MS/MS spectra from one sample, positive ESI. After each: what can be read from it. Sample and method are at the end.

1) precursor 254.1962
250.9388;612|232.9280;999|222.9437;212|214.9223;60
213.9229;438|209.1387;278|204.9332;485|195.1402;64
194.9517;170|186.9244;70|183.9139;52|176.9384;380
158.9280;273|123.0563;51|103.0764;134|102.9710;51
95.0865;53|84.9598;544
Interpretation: Tentative composition C11H28NO5+. A better scan would help confirm this. Much of the strong signal is not assigned to this ion. Retention 1.3 min.

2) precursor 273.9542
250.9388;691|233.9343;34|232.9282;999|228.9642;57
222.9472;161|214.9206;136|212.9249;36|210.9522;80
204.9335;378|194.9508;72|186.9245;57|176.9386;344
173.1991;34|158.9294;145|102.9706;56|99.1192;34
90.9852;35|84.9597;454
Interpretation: Reads as inorganic or metal-containing ion. Retention 1.2 min.

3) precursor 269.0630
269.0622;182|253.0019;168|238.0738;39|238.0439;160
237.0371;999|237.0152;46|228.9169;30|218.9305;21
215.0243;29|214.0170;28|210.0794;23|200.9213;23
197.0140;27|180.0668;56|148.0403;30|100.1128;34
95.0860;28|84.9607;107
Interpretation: Tentative composition C10H14NaO7+. This ion alone may not settle the call. Retention 1.4 min.
Peaks: m/z 269.0622 precursor; m/z 238.0439 C9H11NaO6+•; m/z 237.0371 C9H10NaO6+ (loss of CH4O)

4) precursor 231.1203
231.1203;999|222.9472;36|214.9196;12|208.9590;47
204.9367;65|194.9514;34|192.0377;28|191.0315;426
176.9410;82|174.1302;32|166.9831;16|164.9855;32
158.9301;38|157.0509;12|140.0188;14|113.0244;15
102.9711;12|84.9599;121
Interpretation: Composition C9H20NaO5+; not identified further. This ion alone may not settle the call. Retention 1.3 min.

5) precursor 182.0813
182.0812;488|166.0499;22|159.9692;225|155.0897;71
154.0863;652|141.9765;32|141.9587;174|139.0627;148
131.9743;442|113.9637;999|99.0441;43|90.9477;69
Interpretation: Tentative composition C9H12NO3+. Much of the strong signal is not assigned to this ion. Retention 1.4 min.

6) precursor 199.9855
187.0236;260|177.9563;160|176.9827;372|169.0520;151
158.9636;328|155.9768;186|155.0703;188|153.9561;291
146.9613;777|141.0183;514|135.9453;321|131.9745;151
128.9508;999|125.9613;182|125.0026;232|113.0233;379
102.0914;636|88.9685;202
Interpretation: Likely iron adduct ion: FeC3H9N2O3Na+. Retention 1.4 min.

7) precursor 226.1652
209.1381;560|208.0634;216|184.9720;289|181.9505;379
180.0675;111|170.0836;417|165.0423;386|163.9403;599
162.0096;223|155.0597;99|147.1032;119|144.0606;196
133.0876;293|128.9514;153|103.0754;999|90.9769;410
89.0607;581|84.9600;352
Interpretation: Composition C9H24NO5+; not identified further. A better scan would help confirm this. Much of the strong signal is not assigned to this ion. Retention 1.4 min.

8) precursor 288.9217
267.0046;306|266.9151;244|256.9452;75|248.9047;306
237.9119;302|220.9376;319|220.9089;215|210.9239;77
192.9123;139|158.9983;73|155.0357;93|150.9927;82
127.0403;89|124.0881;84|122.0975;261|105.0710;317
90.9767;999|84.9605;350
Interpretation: Reads as inorganic or metal-containing ion. A better scan would help confirm this. Retention 1.4 min.

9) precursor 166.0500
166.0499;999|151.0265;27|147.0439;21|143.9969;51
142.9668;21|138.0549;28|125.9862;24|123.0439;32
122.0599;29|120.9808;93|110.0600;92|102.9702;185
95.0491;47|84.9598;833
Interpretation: Likely calcium adduct ion: CaC2H12N3O3+. Retention 1.3 min.

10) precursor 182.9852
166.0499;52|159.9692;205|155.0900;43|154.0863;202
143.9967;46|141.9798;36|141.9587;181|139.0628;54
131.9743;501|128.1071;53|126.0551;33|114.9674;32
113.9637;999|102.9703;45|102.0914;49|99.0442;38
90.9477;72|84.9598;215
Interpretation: Reads as inorganic or metal-containing ion. Retention 1.3 min.

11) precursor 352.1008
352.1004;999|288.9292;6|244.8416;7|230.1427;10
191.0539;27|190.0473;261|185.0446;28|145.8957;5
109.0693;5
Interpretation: C14H19NNaO8+; most likely C14H19NO8 as [M+Na]+. No structure assigned. Retention 1.2 min.
Peaks: m/z 352.1004 precursor; m/z 190.0473 C8H9NNaO3+; m/z 185.0446 C8H9O5+
Ranked candidates for C14H19NO8 [M+Na]+: Lithospermoside, N#CC=C1C=CC(O)C(O)C1OC1OC(CO)C(O)C(O)C1O, p=0.10; something else, p=0.90

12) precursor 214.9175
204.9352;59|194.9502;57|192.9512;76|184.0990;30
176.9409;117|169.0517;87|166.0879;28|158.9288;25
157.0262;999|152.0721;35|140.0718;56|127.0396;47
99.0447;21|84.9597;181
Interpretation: Reads as inorganic or metal-containing ion. Retention 1.2 min.

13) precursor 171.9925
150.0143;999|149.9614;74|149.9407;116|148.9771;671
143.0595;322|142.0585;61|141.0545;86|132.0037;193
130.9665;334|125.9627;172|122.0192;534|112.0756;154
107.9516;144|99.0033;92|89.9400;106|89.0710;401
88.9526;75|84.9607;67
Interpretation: Reads as inorganic or metal-containing ion. Retention 1.4 min.

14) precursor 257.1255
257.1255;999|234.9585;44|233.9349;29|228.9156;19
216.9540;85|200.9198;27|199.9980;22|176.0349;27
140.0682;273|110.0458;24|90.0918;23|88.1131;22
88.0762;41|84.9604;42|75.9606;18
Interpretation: [M+Na]+ of C13H18N2O2, probably Coumaroyl putrescin, NCCCCNC(=O)C=Cc1ccc(O)cc1. Class: Cinnamic acids and derivatives. This ion alone may not settle the call. Retention 1.4 min.
Peaks: m/z 257.1255 precursor; m/z 140.0682 C5H11NNaO2+; m/z 90.0918 C4H12NO+; m/z 88.1131 C5H14N+; m/z 88.0762 C4H10NO+

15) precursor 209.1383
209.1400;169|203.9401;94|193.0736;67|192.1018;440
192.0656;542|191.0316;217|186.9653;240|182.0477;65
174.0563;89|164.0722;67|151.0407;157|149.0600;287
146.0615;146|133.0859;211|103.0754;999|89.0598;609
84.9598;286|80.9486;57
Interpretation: [M+H]+ of C9H20O5; best candidate, uncertain: COCCOCCOCCOCCO. Retention 1.4 min.

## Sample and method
Organism: Zea mays with Bacillus subtilis
Acquired on: Q-Exactive
Preparation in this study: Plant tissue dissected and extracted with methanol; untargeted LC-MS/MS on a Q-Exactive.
Material: corn plant tissue
Treatment: Bacillus subtilis inoculation
Extract: methanol
Study: Corn-Bacillus Interaction V
Accession: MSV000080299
